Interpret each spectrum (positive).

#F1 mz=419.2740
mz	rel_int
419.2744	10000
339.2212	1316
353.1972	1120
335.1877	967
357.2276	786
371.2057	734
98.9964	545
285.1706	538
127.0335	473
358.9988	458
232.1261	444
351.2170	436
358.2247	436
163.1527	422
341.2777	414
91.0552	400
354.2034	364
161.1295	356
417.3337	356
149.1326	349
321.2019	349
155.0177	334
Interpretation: Fragments with one fitting formula: 149.1326 C11H17+. tR 483 s.

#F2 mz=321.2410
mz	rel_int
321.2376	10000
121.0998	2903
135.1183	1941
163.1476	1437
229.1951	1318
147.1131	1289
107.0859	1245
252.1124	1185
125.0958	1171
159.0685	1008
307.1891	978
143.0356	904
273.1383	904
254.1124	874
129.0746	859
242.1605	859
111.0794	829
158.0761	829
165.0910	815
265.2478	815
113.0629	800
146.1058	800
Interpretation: Fragments with one fitting formula: 107.0859 C8H11+. tR 499 s.

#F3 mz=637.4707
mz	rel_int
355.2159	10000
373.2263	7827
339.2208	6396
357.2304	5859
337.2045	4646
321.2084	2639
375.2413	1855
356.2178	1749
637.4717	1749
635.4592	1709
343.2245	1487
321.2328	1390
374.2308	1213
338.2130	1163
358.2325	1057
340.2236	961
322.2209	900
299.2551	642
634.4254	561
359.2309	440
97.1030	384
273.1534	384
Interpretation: Formula candidates: C34H71O6P2+ (score 0.09, explains 95%). tR 501 s.

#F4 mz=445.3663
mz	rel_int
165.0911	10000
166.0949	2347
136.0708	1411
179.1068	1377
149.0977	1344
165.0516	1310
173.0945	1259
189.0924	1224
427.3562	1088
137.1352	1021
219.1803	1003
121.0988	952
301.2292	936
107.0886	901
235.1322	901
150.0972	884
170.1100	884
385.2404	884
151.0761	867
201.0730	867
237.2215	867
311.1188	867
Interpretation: Precursor loses H2O to 427.3562. Ion formula probably C29H49O3+. tR 544 s.

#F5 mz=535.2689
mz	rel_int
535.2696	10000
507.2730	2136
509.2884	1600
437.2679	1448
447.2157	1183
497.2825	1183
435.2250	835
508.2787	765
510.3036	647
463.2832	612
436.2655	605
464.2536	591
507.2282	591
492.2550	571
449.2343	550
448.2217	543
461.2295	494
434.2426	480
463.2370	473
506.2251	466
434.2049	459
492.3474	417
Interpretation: Precursor loses CO to 507.2730. tR 568 s.

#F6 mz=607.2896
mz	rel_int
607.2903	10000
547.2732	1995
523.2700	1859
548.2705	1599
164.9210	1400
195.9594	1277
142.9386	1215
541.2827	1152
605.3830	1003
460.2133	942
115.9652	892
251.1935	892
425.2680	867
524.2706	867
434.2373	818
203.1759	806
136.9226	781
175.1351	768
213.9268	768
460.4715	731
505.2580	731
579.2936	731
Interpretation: Precursor loses CO to 579.2936, C2H4O2 to 547.2732. tR 635 s.

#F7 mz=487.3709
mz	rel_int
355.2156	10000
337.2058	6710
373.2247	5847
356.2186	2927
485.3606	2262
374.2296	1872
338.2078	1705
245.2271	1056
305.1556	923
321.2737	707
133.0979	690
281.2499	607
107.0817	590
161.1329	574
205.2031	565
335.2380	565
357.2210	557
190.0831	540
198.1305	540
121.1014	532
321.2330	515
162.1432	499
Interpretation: Fragments with one fitting formula: 161.1329 C12H17+, 121.1014 C9H13+. tR 514 s.

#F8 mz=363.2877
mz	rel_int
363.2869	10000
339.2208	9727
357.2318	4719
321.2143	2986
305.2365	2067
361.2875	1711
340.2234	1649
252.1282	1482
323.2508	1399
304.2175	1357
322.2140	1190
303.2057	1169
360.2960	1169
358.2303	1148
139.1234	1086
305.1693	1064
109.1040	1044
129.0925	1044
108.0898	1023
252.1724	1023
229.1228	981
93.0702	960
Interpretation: Fragments with one fitting formula: 139.1234 C8H15N2+, 93.0702 C7H9+. tR 496 s.

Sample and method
Species: Homo sapiens
MS platform: maXis
Method: organic extract, maXis
Material: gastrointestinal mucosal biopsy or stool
Title: Human dataset
